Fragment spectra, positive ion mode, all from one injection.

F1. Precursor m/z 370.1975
70.065:25[C4H8N+] 72.081:11[C4H10N+] 84.081:18[C5H10N+] 86.097:19[C5H12N+] 95.060:9[C5H7N2+] 110.071:29[C5H8N3+] 116.071:11[C5H10NO2+] 129.102:7[C6H13N2O+] 156.077:5[C6H10N3O2+] 164.071:5[C9H10NO2+] 182.081:6[C9H12NO3+] 324.192:49[C16H26N3O4+ (CH2O2 lost)] 325.197:11 370.197:100[C17H28N3O6+ (precursor)]
Likely formula C17H27N3O6 ([M+H]+, ion C17H28N3O6+). Class: Carboxylic acids and derivatives. A better scan would help confirm this. Retention time: 1.7 min.
Candidates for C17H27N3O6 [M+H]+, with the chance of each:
- 7% O=C(O)CCCCCCCCC(O)C(=O)NC(Cc1cnc[nH]1)C(=O)O (in silico)
- 4% O=C(O)CCCCCCCC(O)CC(=O)NC(Cc1cnc[nH]1)C(=O)O (in silico)
- 89% other

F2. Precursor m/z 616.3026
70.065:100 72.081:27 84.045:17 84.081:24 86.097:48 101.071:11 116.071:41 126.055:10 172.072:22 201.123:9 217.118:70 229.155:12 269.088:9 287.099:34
By mass alone: 126.055 C6H8NO2+, 116.071 C5H10NO2+, 101.071 C4H9N2O+, 86.097 C5H12N+, 84.081 C5H10N+, 84.045 C4H6NO+, 72.081 C4H10N+, 70.065 C4H8N+. Candidate ion formulas, none certain: C23H46N5O14+ (100% of fragment height). Retention time: 1.7 min.

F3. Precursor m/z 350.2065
70.065:15[C4H8N+] 72.081:13[C4H10N+] 84.081:12[C5H10N+] 86.097:18[C5H12N+] 116.071:11[C5H10NO2+] 120.081:5[C8H10N+] 129.102:5[C6H13N2O+] 130.087:4[C6H12NO2+] 138.053:46[C5H9NNaO2+] 140.068:4[C5H11NNaO2+] 143.118:5[C7H15N2O+] 253.152:51[C11H22N2NaO3+ (C5H7NO lost)] 254.156:6 350.206:100[C16H29N3NaO4+ (precursor)]
Best ion formula, uncertain: C16H29N3NaO4+. Another ion of the same compound would help confirm this. Retention time: 1.6 min.

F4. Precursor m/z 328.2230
70.065:16[C4H8N+] 72.081:38[C4H10N+] 84.081:4 86.097:55[C5H12N+] 87.100:3 116.071:100[C5H10NO2+] 117.074:5 120.081:4 123.044:4[C7H7O2+] 185.165:52[C10H21N2O+] 186.168:6 213.160:18[C11H21N2O2+]
[M+H]+ of C16H29N3O4; a weak lead is Leu-Val-Pro, CC(C)CC(N)C(=O)NC(C(=O)N1CCCC1C(=O)O)C(C)C or something close to it. Class: Carboxylic acids and derivatives. Retention time: 1.8 min.
Candidates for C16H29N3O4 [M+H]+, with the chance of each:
- 10% Ile-Val-Pro, CCC(C)C(N)C(=O)NC(C(=O)N1CCCC1C(=O)O)C(C)C
- 8% Val-Ile-Pro, CCC(C)C(NC(=O)C(N)C(C)C)C(=O)N1CCCC1C(=O)O
- 6% Leu-Val-Pro, CC(C)CC(N)C(=O)NC(C(=O)N1CCCC1C(=O)O)C(C)C
- 4% Val-Leu-Pro, CC(C)CC(NC(=O)C(N)C(C)C)C(=O)N1CCCC1C(=O)O
- 72% other

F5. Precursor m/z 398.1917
70.065:14[C4H8N+] 72.081:7[C4H10N+] 84.081:11[C5H10N+] 86.097:13[C5H12N+] 110.071:10[C5H8N3+] 116.071:8[C5H10NO2+] 120.044:19[C7H6NO+] 316.165:14[C17H22N3O3+ (CH6O4 lost)] 317.150:4[C17H21N2O4+ (CH7NO3 lost)] 334.176:17[C17H24N3O4+ (CH2O2 + H2O lost)] 352.187:67[C17H26N3O5+ (CH2O2 lost)] 353.190:15 381.143:6 398.192:100[C18H28N3O7+ (precursor)]
Best ion formula, uncertain: C18H28N3O7+. Retention time: 1.8 min.

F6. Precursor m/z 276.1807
70.065:19[C4H8N+] 72.045:5[C3H6NO+] 72.081:5[C4H10N+] 84.081:16[C5H10N+] 86.097:14[C5H12N+] 116.070:5[C5H10NO2+] 118.069:22 120.081:6[C8H10N+] 136.076:4[C8H10NO+] 188.071:8 198.149:12[C11H20NO2+ (C2H6O3 lost)] 216.160:100[C11H22NO3+ (C2H4O2 lost)] 217.163:12 276.181:45[C13H26NO5+ (precursor)]
Likely formula C13H25NO5 ([M+H]+, ion C13H26NO5+). Retention time: 1.8 min.

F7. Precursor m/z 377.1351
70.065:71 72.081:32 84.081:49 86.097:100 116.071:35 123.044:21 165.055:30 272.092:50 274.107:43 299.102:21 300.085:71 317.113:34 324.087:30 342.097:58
Precursor loses H2O + NH3 to 342.097. By mass alone: 123.044 C7H7O2+, 116.071 C5H10NO2+, 86.097 C5H12N+, 84.081 C5H10N+, 72.081 C4H10N+, 70.065 C4H8N+. Candidate ion formulas, none certain: C18H21N2O7+ (96% of fragment height). Retention time: 1.7 min.

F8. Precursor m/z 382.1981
70.065:81[C4H8N+] 72.081:45[C4H10N+] 84.044:17[C4H6NO+] 84.081:97[C5H10N+] 86.097:100[C5H12N+] 110.071:85[C5H8N3+] 116.071:55[C5H10NO2+] 120.081:24[C8H10N+] 129.102:26[C6H13N2O+] 130.086:32[C6H12NO2+] 136.076:16[C8H10NO+] 173.129:28[C8H17N2O2+] 223.155:29 251.151:33[C14H21NO3+•]
[M+H]+ of C18H27N3O6; a weak lead is Ile-Ser-Tyr, CCC(C)C(N)C(=O)NC(CO)C(=O)NC(Cc1ccc(O)cc1)C(=O)O or something close to it. Class: Polypeptides. Retention time: 1.8 min.
Candidates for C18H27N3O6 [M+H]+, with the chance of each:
- 14% Ile-Ser-Tyr, CCC(C)C(N)C(=O)NC(CO)C(=O)NC(Cc1ccc(O)cc1)C(=O)O
- 4% Leu-Ser-Tyr, CC(C)CC(N)C(=O)NC(CO)C(=O)NC(Cc1ccc(O)cc1)C(=O)O
- 82% other

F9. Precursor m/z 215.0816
70.065:3 84.081:6 86.097:6 169.076:100[C11H9N2+ (CH2O2 lost)] 170.080:13 215.082:88[C12H11N2O2+ (precursor)]
Likely formula C12H10N2O2 ([M+H]+, ion C12H11N2O2+). Retention time: 1.6 min.
Candidates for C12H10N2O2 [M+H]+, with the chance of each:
- 48% 4,9-dihydro-3H-pyrido[3,4-b]indole-3-carboxylic acid, O=C(O)C1Cc2c([nH]c3ccccc23)C=N1
- 52% other

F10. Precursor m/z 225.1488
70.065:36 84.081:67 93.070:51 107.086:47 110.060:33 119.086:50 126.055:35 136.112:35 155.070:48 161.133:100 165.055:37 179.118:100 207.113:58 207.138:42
Precursor loses H2O to 207.138, CH2O2 + H2O to 161.133. By mass alone: 161.133 C12H17+, 155.070 C8H11O3+, 119.086 C9H11+, 107.086 C8H11+, 93.070 C7H9+. Retention time: 1.8 min.

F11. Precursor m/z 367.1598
70.065:7[C4H8N+] 72.081:5[C4H10N+] 84.081:13[C5H10N+] 86.097:12[C5H12N+] 116.071:5[C5H10NO2+] 120.081:7[C8H10N+] 147.092:22[C9H11N2+] 168.066:5[C8H10NO3+] 182.081:22[C9H12NO3+] 281.149:100[C14H21N2O4+ (C2H2N2O2 lost)] 282.153:16 324.155:5[C15H22N3O5+ (HNCO lost)] 350.135:27[C16H20N3O6+ (NH3 lost)] 351.138:5
Best ion formula, uncertain: C16H23N4O6+. A better scan would help confirm this. Retention time: 1.8 min.

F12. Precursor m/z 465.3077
70.066:54[C4H8N+] 72.081:32[C4H10N+] 84.044:12[C4H6NO+] 84.081:35[C5H10N+] 86.097:37[C5H12N+] 100.076:100[C5H10NO+] 110.071:11[C5H8N3+] 116.071:33[C5H10NO2+] 120.081:20[C8H10N+] 129.102:25[C6H13N2O+] 130.050:11[C5H8NO3+] 130.086:42[C6H12NO2+] 171.149:35[C9H19N2O+] 465.308:90[C24H41N4O5+ (precursor)]
Likely formula C24H40N4O5 ([M+H]+, ion C24H41N4O5+). Retention time: 1.7 min.
Candidates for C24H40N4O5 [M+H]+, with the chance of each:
- 11% CC(=O)NCCCNCCCCN(CCCNC(=O)C(C)O)C(=O)CCc1ccc(O)cc1 (in silico)
- 89% other

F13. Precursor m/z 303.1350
70.066:61[C4H8N+] 72.081:60[C4H10N+] 84.081:66[C5H10N+] 86.097:100[C5H12N+] 98.097:23[C6H12N+] 116.071:21[C5H10NO2+] 129.102:22[C6H13N2O+] 130.065:23[C9H8N+] 143.118:48 144.102:75[C7H14NO2+] 157.134:31 195.092:51[C13H11N2+] 285.123:84[C16H17N2O3+ (H2O lost)] 303.133:72[C16H19N2O4+ (precursor)]
Best ion formula, uncertain: C16H19N2O4+. A better scan would help confirm this. Retention time: 1.7 min.

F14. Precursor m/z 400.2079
70.065:82[C4H8N+] 72.081:41[C4H10N+] 84.044:12[C4H6NO+] 84.081:43[C5H10N+] 86.097:52[C5H12N+] 95.061:9[C5H7N2+] 110.071:76[C5H8N3+] 116.071:41[C5H10NO2+] 129.102:18[C6H13N2O+] 130.086:9[C6H12NO2+] 156.077:57[C6H10N3O2+] 229.155:11[C11H21N2O3+] 354.203:41[C17H28N3O5+ (CH2O2 lost)] 400.207:100[C18H30N3O7+ (precursor)]
Best ion formula, uncertain: C18H30N3O7+. Another ion of the same compound would help confirm this. Retention time: 1.7 min.

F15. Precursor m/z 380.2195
55.055:3 70.066:12[C4H8N+] 72.081:100[C4H10N+] 73.084:3 84.081:9[C5H10N+] 86.097:11[C5H12N+] 116.071:7[C5H10NO2+] 129.102:3 136.076:6[C8H10NO+] 165.055:4 171.149:65[C9H19N2O+] 172.153:8 182.081:9[C9H12NO3+] 199.144:27[C10H19N2O2+]
Likely Val-Val-Tyr, CC(C)C(N)C(=O)NC(C(=O)NC(Cc1ccc(O)cc1)C(=O)O)C(C)C or a close isomer (C19H29N3O5, [M+H]+). Class: Polypeptides. Retention time: 1.6 min.
Candidates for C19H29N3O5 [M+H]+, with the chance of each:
- 71% Val-Val-Tyr, CC(C)C(N)C(=O)NC(C(=O)NC(Cc1ccc(O)cc1)C(=O)O)C(C)C
- 29% other

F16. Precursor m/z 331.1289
70.065:21[C4H8N+] 72.081:18[C4H10N+] 84.081:24[C5H10N+] 86.097:41[C5H12N+] 116.071:25[C5H10NO2+] 122.060:32[C7H8NO+] 140.071:66[C7H10NO2+] 146.060:29[C9H8NO+] 148.076:11[C9H10NO+] 173.129:18 187.144:14 190.050:100[C10H8NO3+] 192.066:13[C10H10NO3+] 331.129:17[C17H19N2O5+ (precursor)]
Best ion formula, uncertain: C17H19N2O5+. Retention time: 1.8 min.

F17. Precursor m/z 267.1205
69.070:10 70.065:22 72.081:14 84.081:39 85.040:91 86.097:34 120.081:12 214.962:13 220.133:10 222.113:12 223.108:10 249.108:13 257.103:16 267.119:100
By mass alone: 120.081 C8H10N+, 86.097 C5H12N+, 85.040 C3H5N2O+, 84.081 C5H10N+, 72.081 C4H10N+, 70.065 C4H8N+, 69.070 C5H9+. Retention time: 1.8 min.

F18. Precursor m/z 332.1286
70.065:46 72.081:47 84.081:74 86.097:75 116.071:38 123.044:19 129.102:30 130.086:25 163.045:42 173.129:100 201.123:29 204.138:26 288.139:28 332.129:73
Precursor loses CO2 to 288.139. By mass alone: 173.129 C8H17N2O2+, 130.086 C6H12NO2+, 129.102 C6H13N2O+, 123.044 C7H7O2+, 116.071 C5H10NO2+, 86.097 C5H12N+, 84.081 C5H10N+, 72.081 C4H10N+, 70.065 C4H8N+. Retention time: 1.7 min.

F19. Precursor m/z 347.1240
70.065:15[C4H8N+] 72.081:27[C4H10N+] 84.081:17[C5H10N+] 86.097:82[C5H12N+] 211.087:28[C13H11N2O+] 229.118:14 239.082:26[C14H11N2O2+] 283.108:15[C16H15N2O3+ (CH2O2 + H2O lost)] 293.092:28[C17H13N2O3+ (3 H2O lost)] 301.118:36[C16H17N2O4+ (CH2O2 lost)] 311.102:54[C17H15N2O4+ (2 H2O lost)] 329.113:97[C17H17N2O5+ (H2O lost)] 330.116:22 347.124:100[C17H19N2O6+ (precursor)]
Best ion formula, uncertain: C17H19N2O6+. Retention time: 1.8 min.
Candidates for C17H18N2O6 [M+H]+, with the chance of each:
- 11% O=C(O)c1cc2c([nH]c3ccccc32)c(C(O)CC(O)C(O)CO)n1 (in silico)
- 89% other

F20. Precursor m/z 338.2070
70.065:26[C4H8N+] 72.081:15[C4H10N+] 84.081:34[C5H10N+] 86.097:22[C5H12N+] 110.060:27[C6H8NO+] 116.071:10[C5H10NO2+] 120.081:8[C8H10N+] 129.102:9[C6H13N2O+] 136.076:10[C8H10NO+] 140.069:23 164.071:92[C9H10NO2+] 182.081:100[C9H12NO3+] 239.137:32[C10H20N2NaO3+ (C5H9NO lost)] 338.205:82[C15H29N3NaO4+ (precursor)]
Likely formula C15H29N3O4 ([M+Na]+, ion C15H29N3NaO4+). Retention time: 1.6 min.
Candidates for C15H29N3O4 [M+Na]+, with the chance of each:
- 10% CC(C)C(N)C(=O)NC(C(=O)NC(C(=O)O)C(C)C)C(C)C
- 90% other

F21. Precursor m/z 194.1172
58.066:17[C3H8N+] 70.066:5[C4H8N+] 71.086:6[C5H11+] 84.081:23[C5H10N+] 123.092:30 123.117:5[C9H15+ (C2HNO2 lost)] 128.070:4[C6H10NO2+ (C5H6 lost)] 133.101:7 135.044:52[C8H7O2+ (C3H9N lost)] 136.048:5 145.028:5 149.060:4[C9H9O2+ (C2H7N lost)] 177.055:9 194.118:100[C11H16NO2+ (precursor)]
Likely formula C11H15NO2 ([M+H]+, ion C11H16NO2+). Retention time: 1.6 min.

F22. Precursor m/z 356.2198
70.065:15[C4H8N+] 72.081:9[C4H10N+] 84.081:14[C5H10N+] 86.097:16[C5H12N+] 95.060:6[C5H7N2+] 110.071:49[C5H8N3+] 116.071:27[C5H10NO2+] 156.077:20[C6H10N3O2+] 196.145:11[C10H18N3O+] 197.128:9[C10H17N2O2+] 214.155:11[C10H20N3O2+] 224.139:5[C11H18N3O2+] 310.212:21[C16H28N3O3+ (CH2O2 lost)] 356.218:100[C17H30N3O5+ (precursor)]
Best ion formula, uncertain: C17H30N3O5+. A better scan would help confirm this. Retention time: 1.7 min.

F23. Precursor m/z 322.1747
60.056:47 70.065:86[C4H8N+] 72.081:48[C4H10N+] 84.081:96[C5H10N+] 86.097:100[C5H12N+] 110.071:23[C5H8N3+] 116.071:42[C5H10NO2+] 120.081:21[C8H10N+] 129.102:35[C6H13N2O+] 130.086:38[C6H12NO2+] 148.112:27[C10H14N+] 225.121:28[C9H18N2NaO3+ (C5H7NO lost)] 304.164:47[C14H23N3NaO3+ (H2O lost)] 322.174:98[C14H25N3NaO4+ (precursor)]
Best ion formula, uncertain: C14H25N3NaO4+. Retention time: 1.7 min.

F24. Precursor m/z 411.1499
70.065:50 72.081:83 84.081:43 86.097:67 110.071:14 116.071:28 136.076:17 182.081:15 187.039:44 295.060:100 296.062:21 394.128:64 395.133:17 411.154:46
By mass alone: 136.076 C8H10NO+, 116.071 C5H10NO2+, 86.097 C5H12N+, 84.081 C5H10N+, 72.081 C4H10N+, 70.065 C4H8N+. Candidate ion formulas, none certain: C17H23N4O8+ (88% of fragment height). Retention time: 1.8 min.

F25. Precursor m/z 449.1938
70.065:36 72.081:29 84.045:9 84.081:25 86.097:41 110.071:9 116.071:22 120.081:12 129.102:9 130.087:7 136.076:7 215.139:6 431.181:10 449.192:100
By mass alone: 136.076 C8H10NO+, 130.087 C6H12NO2+, 129.102 C6H13N2O+, 120.081 C8H10N+, 116.071 C5H10NO2+, 110.071 C5H8N3+, 86.097 C5H12N+, 84.081 C5H10N+, 84.045 C4H6NO+, 72.081 C4H10N+, 70.065 C4H8N+. Retention time: 1.7 min.

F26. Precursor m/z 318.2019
60.045:6[C2H6NO+] 70.065:5[C4H8N+] 72.081:22[C4H10N+] 84.081:7[C5H10N+] 86.097:16[C5H12N+] 87.055:9[C3H7N2O+] 114.091:8[C6H12NO+] 116.071:3 132.102:5[C6H14NO2+] 159.113:100[C7H15N2O2+] 160.117:8 173.129:16[C8H17N2O2+] 187.108:25[C8H15N2O3+] 201.123:4[C9H17N2O3+]
[M+H]+ of C14H27N3O5; a weak lead is Ser-Val-Leu, CC(C)CC(NC(=O)C(NC(=O)C(N)CO)C(C)C)C(=O)O or something close to it. Retention time: 1.8 min.
Candidates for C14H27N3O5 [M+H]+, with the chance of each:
- 20% Ser-Val-Ile, CCC(C)C(NC(=O)C(NC(=O)C(N)CO)C(C)C)C(=O)O
- 15% Ser-Val-Leu, CC(C)CC(NC(=O)C(NC(=O)C(N)CO)C(C)C)C(=O)O
- 7% Ser-Leu-Val, CC(C)CC(NC(=O)C(N)CO)C(=O)NC(C(=O)O)C(C)C
- 58% other

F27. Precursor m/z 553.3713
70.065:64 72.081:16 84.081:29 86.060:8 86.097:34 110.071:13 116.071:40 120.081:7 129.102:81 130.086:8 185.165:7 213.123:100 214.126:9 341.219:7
By mass alone: 130.086 C6H12NO2+, 129.102 C6H13N2O+, 120.081 C8H10N+, 116.071 C5H10NO2+, 86.097 C5H12N+, 86.060 C4H8NO+, 84.081 C5H10N+, 72.081 C4H10N+, 70.065 C4H8N+. Candidate ion formulas, none certain: C27H49N6O6+ (96% of fragment height). Retention time: 1.7 min.

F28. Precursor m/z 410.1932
70.065:13[C4H8N+] 72.081:14[C4H10N+] 84.081:11[C5H10N+] 86.097:100[C5H12N+] 116.071:7[C5H10NO2+] 136.076:15[C8H10NO+] 165.055:9[C9H9O3+] 182.081:18[C9H12NO3+] 183.113:11[C9H15N2O2+] 201.123:21[C9H17N2O3+] 229.118:21[C10H17N2O4+] 295.060:10 297.108:13[C13H17N2O6+] 394.129:7
[M+H]+ of C19H27N3O7; a weak lead is Ile-Asp-Tyr, CCC(C)C(N)C(=O)NC(CC(=O)O)C(=O)NC(Cc1ccc(O)cc1)C(=O)O or something close to it. Class: Polypeptides. Retention time: 1.8 min.
Candidates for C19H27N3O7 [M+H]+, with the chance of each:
- 37% Ile-Asp-Tyr, CCC(C)C(N)C(=O)NC(CC(=O)O)C(=O)NC(Cc1ccc(O)cc1)C(=O)O
- 8% Leu-Asp-Tyr, CC(C)CC(N)C(=O)NC(CC(=O)O)C(=O)NC(Cc1ccc(O)cc1)C(=O)O
- 55% other

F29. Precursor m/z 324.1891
60.056:13 70.066:50[C4H8N+] 72.081:28[C4H10N+] 84.081:76[C5H10N+] 86.097:66[C5H12N+] 110.071:14[C5H8N3+] 116.071:26[C5H10NO2+] 120.081:18[C8H10N+] 129.102:17[C6H13N2O+] 130.086:24[C6H12NO2+] 132.066:14[C5H10NO3+] 211.105:35[C8H16N2NaO3+] 234.162:13 324.189:100[C14H27N3NaO4+ (precursor)]
Likely formula C14H27N3O4 ([M+Na]+, ion C14H27N3NaO4+). Another ion of the same compound would help confirm this. Retention time: 1.8 min.

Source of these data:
Source: Mus musculus
Instrument: Q Exactive
Preparation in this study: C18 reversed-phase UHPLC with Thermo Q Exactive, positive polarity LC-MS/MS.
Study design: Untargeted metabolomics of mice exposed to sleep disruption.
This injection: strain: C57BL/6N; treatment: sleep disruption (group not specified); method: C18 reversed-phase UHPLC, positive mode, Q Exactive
Dataset: ONR MouseStudy
